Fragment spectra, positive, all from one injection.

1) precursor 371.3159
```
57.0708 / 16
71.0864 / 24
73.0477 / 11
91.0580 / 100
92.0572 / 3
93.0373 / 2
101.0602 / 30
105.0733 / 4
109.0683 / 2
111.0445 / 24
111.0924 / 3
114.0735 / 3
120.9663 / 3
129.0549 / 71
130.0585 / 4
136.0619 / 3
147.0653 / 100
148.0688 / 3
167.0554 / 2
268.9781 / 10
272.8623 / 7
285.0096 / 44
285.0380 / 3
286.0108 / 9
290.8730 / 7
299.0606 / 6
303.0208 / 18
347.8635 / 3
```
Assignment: Ion formula C22H43O4+; adduct and structure open. Class: Fatty Acyls. RT 65 s.
Peak assignments: 57.0708 = C4H9+ | 71.0864 = C5H11+ | 101.0602 = C5H9O2+ | 111.0445 = C6H7O2+ | 129.0549 = C6H9O3+ | 147.0653 = C6H11O4+

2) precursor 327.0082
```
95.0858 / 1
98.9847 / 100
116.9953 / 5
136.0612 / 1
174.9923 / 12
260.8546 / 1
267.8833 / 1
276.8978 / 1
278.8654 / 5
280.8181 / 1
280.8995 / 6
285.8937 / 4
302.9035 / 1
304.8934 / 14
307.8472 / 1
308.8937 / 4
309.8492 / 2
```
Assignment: Ion formula C9H19Cl3O4P+; adduct and structure open. RT 66 s.

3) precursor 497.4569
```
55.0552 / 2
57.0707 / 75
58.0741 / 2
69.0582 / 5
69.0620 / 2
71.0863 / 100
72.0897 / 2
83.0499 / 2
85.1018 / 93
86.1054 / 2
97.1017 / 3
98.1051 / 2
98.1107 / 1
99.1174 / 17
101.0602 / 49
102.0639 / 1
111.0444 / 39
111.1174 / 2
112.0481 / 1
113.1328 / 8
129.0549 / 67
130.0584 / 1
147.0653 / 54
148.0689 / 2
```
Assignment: Ion formula C31H61O4+; adduct and structure open. Class: Fatty Acyls. A better scan would help confirm this. RT 68 s.
Peak assignments: 57.0707 = C4H9+ | 71.0863 = C5H11+ | 85.1018 = C6H13+ | 99.1174 = C7H15+ | 101.0602 = C5H9O2+ | 111.0444 = C6H7O2+ | 113.1328 = C8H17+ | 129.0549 = C6H9O3+ | 147.0653 = C6H11O4+

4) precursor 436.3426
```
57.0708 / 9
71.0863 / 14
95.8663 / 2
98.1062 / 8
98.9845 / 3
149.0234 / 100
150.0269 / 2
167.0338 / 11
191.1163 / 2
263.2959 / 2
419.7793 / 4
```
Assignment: Likely formula C26H42O4 ([M+NH4]+, ion C26H46NO4+). Class: Benzene and substituted derivatives. RT 70 s.
Structure candidates for C26H42O4 [M+NH4]+, most likely first: Dinonyl phthalate, CCCCCCCCCOC(=O)c1ccccc1C(=O)OCCCCCCCCC (0.11) | Octyl decyl phthalate, CCCCCCCCCCOC(=O)c1ccccc1C(=O)OCCCCCCCC (0.05) | 1-O-heptyl 2-O-undecyl benzene-1,2-dicarboxylate, CCCCCCCCCCCOC(=O)c1ccccc1C(=O)OCCCCCCC (0.04) | bis(2-ethylheptyl) benzene-1,2-dicarboxylate, CCCCCC(CC)COC(=O)c1ccccc1C(=O)OCC(CC)CCCCC (0.03) | something else (0.77)
Peak assignments: 57.0708 = C4H9+ | 71.0863 = C5H11+ | 149.0234 = C8H5O3+ | 167.0338 = C8H7O4+

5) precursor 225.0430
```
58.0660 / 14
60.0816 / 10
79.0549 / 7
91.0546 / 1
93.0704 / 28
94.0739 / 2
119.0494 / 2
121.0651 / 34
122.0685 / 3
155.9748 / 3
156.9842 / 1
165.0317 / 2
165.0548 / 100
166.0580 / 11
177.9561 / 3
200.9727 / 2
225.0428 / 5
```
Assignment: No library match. No confident formula. By mass alone: 121.0651 C8H9O+, 93.0704 C7H9+, 79.0549 C6H7+. RT 71 s.

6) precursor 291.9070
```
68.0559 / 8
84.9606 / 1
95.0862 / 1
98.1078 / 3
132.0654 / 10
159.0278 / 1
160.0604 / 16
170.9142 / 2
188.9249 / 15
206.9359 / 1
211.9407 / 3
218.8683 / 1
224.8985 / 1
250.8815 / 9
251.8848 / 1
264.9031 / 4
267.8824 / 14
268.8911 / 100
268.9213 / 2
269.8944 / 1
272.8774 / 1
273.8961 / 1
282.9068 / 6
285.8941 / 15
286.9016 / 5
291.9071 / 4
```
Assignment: Likely inorganic or metal-containing ion. RT 72 s.

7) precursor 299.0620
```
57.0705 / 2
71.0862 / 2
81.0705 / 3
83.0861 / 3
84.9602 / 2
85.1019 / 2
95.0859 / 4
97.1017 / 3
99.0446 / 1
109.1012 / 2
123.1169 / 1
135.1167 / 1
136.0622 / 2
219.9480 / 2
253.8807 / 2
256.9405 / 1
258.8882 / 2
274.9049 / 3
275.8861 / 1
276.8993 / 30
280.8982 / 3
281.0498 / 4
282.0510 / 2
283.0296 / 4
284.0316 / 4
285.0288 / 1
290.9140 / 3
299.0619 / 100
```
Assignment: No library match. No confident formula. By mass alone: 136.0622 C5H6N5+, 97.1017 C7H13+, 95.0859 C7H11+, 85.1019 C6H13+, 83.0861 C6H11+, 81.0705 C6H9+, 71.0862 C5H11+, 57.0705 C4H9+. RT 73 s.

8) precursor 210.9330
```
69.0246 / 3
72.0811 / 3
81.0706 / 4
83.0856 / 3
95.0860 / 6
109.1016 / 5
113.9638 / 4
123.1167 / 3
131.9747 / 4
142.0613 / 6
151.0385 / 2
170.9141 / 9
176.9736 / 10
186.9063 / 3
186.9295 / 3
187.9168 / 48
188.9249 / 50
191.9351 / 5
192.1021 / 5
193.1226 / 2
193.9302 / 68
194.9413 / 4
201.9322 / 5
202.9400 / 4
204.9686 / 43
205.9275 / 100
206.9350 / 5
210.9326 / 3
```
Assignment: Likely inorganic or metal-containing ion. RT 73 s.

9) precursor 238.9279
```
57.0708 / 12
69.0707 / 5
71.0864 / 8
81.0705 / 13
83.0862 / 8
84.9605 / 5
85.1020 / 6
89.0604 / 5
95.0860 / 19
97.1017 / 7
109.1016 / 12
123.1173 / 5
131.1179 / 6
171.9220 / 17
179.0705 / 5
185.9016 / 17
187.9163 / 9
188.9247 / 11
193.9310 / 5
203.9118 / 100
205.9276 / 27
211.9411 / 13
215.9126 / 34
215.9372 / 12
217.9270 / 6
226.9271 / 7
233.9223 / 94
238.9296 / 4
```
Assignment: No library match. No confident formula. RT 74 s.

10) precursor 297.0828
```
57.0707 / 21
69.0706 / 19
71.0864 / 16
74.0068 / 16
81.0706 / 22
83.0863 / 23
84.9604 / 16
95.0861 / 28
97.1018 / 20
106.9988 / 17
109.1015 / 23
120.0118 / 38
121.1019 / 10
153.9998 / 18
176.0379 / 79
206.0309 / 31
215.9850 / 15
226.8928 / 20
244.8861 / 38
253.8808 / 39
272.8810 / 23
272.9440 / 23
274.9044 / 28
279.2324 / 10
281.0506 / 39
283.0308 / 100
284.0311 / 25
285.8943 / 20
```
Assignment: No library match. No confident formula. By mass alone: 95.0861 C7H11+, 83.0863 C6H11+, 81.0706 C6H9+, 71.0864 C5H11+, 69.0706 C5H9+. RT 75 s.

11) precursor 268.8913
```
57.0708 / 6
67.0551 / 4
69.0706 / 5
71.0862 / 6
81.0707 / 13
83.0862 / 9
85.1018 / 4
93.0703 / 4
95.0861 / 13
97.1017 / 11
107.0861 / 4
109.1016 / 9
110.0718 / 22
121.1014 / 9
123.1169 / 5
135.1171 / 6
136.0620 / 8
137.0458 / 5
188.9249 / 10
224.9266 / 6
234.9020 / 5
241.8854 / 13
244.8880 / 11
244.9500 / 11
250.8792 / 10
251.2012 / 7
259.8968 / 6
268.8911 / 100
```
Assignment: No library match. No confident formula. Losses from the precursor: HPO3 to 188.9249. RT 75 s.

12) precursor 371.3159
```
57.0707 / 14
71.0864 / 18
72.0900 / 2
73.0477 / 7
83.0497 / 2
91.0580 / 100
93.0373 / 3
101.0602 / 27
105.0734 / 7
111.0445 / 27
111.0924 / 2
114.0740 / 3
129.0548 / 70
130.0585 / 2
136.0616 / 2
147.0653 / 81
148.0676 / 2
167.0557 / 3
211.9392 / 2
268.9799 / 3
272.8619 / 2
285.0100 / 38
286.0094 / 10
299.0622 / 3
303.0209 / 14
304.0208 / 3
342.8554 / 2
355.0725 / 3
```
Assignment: Ion formula C22H43O4+; adduct and structure open. Class: Fatty Acyls. RT 77 s.
Peak assignments: 57.0707 = C4H9+ | 71.0864 = C5H11+ | 101.0602 = C5H9O2+ | 111.0445 = C6H7O2+ | 129.0548 = C6H9O3+ | 147.0653 = C6H11O4+

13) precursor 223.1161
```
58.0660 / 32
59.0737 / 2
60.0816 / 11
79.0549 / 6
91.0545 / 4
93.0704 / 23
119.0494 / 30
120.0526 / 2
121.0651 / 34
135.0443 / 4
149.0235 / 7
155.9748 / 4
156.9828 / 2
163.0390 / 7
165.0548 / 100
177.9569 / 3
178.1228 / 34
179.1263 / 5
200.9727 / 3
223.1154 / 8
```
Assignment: Ion formula probably C12H16NO3+. What was isolated is the M+1 isotope of that ion. RT 77 s.

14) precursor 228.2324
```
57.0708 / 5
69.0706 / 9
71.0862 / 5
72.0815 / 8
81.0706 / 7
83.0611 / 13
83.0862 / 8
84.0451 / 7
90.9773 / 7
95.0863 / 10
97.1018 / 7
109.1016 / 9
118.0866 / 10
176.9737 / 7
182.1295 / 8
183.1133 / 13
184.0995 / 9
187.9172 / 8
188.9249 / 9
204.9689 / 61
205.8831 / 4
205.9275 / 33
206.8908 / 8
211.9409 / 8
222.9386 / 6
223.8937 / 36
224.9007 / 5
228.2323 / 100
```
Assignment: Likely formula C14H26O ([M+NH4]+, ion C14H30NO+). Much of the strong signal is not assigned to this ion. RT 77 s.

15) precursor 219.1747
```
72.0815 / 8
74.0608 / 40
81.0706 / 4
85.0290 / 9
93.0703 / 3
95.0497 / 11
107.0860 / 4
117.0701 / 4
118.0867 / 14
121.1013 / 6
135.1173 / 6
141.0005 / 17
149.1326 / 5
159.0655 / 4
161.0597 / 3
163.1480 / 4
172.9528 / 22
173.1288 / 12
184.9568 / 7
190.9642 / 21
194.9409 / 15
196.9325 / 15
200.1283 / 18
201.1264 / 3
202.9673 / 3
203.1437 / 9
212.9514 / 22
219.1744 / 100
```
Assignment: Ion formula probably C15H23O+. A better scan would help confirm this. Much of the strong signal is not assigned to this ion. RT 78 s.

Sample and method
MS platform: Q Exactive Plus
Sample metadata: run type: pooled QC
Data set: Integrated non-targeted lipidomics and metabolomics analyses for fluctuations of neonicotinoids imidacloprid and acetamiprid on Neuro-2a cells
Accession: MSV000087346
